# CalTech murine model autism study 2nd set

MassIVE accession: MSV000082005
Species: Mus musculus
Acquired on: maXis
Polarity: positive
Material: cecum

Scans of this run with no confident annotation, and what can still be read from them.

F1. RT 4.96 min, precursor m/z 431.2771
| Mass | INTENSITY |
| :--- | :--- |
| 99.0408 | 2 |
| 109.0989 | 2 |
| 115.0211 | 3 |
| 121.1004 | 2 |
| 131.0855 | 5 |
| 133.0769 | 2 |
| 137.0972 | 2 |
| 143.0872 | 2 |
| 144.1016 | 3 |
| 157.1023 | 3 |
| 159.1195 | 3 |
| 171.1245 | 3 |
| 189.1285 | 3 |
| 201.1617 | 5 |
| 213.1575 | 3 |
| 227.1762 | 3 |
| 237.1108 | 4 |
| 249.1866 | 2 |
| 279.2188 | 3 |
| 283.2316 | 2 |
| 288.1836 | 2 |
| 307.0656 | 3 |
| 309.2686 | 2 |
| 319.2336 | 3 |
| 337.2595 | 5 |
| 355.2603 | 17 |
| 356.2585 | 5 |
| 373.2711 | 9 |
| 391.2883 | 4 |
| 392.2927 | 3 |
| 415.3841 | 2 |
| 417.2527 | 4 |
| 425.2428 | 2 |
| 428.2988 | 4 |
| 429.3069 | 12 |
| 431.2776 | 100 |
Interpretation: Best ion formula, uncertain: C26H39O5+. This scan alone may not settle the call.

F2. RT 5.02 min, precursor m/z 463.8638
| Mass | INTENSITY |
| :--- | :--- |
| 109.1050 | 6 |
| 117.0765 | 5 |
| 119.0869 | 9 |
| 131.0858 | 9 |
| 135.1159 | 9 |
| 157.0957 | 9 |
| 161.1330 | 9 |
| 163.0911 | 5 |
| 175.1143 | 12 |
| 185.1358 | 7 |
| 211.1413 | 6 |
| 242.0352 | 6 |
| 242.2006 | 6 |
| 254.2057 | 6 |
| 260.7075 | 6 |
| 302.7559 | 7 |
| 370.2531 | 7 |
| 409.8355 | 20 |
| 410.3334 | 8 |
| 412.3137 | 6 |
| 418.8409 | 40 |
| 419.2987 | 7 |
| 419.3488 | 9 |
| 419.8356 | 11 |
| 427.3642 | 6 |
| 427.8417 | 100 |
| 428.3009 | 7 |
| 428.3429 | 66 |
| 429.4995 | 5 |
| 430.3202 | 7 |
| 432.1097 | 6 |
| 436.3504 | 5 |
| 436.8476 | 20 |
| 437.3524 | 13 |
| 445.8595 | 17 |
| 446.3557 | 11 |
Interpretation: Losses from the precursor: 2 H2O to 427.8417, CH3NO to 418.8409. By mass alone: 161.1330 C12H17+, 131.0858 C10H11+, 119.0869 C9H11+. No confident formula. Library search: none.

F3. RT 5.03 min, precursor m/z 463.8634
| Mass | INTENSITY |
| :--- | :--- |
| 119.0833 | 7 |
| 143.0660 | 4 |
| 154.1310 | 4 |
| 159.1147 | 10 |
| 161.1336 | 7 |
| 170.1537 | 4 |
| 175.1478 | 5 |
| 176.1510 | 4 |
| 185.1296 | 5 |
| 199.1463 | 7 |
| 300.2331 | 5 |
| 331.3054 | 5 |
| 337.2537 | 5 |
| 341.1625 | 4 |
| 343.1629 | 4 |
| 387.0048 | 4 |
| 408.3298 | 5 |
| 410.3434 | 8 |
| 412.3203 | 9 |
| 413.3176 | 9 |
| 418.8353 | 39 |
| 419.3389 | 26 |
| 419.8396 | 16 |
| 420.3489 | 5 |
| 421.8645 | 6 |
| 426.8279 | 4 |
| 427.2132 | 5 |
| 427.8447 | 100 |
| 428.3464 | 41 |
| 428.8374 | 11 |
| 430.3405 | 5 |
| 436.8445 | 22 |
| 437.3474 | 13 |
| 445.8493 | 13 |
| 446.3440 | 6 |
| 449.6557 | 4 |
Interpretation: Losses from the precursor: 2 H2O to 427.8447. By mass alone: 161.1336 C12H17+. No confident formula. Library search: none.

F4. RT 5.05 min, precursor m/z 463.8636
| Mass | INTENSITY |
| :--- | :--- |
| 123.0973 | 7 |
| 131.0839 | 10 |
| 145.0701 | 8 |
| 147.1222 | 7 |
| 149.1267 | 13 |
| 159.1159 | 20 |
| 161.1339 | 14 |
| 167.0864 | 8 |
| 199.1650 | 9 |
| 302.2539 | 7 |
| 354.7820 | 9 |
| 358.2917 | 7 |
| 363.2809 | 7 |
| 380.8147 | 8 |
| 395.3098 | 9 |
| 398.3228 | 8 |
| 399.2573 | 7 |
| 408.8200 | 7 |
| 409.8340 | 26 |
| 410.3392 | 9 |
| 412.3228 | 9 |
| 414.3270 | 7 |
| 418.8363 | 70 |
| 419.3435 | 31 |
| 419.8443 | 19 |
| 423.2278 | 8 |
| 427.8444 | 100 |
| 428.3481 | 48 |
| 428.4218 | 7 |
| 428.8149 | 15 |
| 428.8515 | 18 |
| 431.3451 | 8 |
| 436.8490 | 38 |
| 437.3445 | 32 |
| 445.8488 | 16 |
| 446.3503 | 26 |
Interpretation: Losses from the precursor: 2 H2O to 427.8444, 3 H2O to 409.8340. By mass alone: 161.1339 C12H17+. No confident formula. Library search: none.

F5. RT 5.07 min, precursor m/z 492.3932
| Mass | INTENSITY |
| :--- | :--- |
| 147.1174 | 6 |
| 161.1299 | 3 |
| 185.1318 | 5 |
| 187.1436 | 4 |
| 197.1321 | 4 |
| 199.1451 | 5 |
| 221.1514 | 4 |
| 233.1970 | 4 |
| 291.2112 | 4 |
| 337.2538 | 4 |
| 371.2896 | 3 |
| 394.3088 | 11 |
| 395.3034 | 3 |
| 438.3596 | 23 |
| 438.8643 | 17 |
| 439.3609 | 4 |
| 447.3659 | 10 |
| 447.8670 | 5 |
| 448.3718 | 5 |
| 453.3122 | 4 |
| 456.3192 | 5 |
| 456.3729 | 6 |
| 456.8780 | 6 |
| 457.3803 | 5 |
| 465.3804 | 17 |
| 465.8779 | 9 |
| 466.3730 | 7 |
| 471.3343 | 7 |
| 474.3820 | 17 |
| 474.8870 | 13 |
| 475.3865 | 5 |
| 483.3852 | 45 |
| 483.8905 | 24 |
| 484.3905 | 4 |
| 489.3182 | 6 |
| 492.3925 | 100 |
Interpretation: Losses from the precursor: H2O to 474.3820, HCN to 465.3804, 2 H2O to 456.3729, 3 H2O to 438.3596. By mass alone: 147.1174 C11H15+. No confident formula. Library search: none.

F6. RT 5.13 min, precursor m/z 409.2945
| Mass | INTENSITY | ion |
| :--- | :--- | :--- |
| 83.0896 | 8 |  |
| 95.0834 | 8 |  |
| 145.1001 | 8 |  |
| 157.0929 | 11 |  |
| 159.1218 | 8 |  |
| 160.1273 | 11 |  |
| 161.1319 | 17 | C12H17+ |
| 163.1096 | 10 |  |
| 165.1367 | 8 |  |
| 171.1160 | 9 | C13H15+ |
| 177.1241 | 10 |  |
| 178.1218 | 10 |  |
| 189.1292 | 10 | C13H17O+ |
| 193.1258 | 9 |  |
| 209.1306 | 11 |  |
| 244.1410 | 8 |  |
| 245.1633 | 10 |  |
| 254.1982 | 14 |  |
| 279.1822 | 8 |  |
| 320.6957 | 8 |  |
| 337.2589 | 9 |  |
| 343.2617 | 13 | C23H35O2+ (CH6O3 lost) |
| 354.2534 | 12 | C24H34O2+• |
| 355.2628 | 97 | C24H35O2+ (3 H2O lost) |
| 356.2615 | 20 |  |
| 357.2635 | 8 |  |
| 363.1303 | 9 |  |
| 371.2559 | 19 |  |
| 373.2267 | 13 |  |
| 373.2749 | 100 | C24H37O3+ (2 H2O lost) |
| 374.2780 | 48 |  |
| 389.1546 | 11 |  |
| 389.2773 | 11 |  |
| 391.2401 | 10 |  |
| 391.2799 | 18 |  |
| 407.1942 | 15 |  |
Interpretation: Likely formula C24H40O5 ([M+H]+, ion C24H41O5+). (p = 0.76)

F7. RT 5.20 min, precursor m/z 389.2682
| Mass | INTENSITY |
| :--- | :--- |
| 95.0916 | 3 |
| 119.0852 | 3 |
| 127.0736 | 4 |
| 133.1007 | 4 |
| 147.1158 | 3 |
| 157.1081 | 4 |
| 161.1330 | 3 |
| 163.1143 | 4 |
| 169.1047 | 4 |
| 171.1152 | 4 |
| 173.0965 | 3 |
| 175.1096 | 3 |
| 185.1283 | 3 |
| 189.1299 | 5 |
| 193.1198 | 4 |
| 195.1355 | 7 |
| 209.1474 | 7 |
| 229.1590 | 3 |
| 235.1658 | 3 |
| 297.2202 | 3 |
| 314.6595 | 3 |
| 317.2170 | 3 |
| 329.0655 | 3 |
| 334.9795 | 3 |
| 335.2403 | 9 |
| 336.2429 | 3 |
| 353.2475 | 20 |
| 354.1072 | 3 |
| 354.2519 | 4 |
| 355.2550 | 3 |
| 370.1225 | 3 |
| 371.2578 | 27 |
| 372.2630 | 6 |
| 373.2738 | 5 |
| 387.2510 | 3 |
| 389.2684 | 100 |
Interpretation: Ion formula C24H37O4+; adduct and structure open.

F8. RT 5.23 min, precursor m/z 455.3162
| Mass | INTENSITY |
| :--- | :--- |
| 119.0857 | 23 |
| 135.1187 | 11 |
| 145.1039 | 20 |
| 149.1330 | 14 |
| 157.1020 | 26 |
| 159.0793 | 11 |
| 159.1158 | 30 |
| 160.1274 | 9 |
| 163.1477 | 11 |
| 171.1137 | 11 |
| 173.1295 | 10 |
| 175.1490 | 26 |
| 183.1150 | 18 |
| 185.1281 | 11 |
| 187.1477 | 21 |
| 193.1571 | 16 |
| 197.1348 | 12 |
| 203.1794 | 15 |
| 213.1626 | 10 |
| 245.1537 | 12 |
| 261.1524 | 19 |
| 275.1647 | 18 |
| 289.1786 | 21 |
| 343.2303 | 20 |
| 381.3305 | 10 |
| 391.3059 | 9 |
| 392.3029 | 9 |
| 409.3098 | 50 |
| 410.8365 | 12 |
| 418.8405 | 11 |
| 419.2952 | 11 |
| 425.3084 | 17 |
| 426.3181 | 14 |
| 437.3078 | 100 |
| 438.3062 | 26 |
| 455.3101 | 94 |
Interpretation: Losses from the precursor: H2O to 437.3078, CH2O to 425.3084, 2 H2O to 419.2952, CH2O2 to 409.3098. By mass alone: 157.1020 C12H13+, 149.1330 C11H17+, 119.0857 C9H11+. No confident formula. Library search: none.
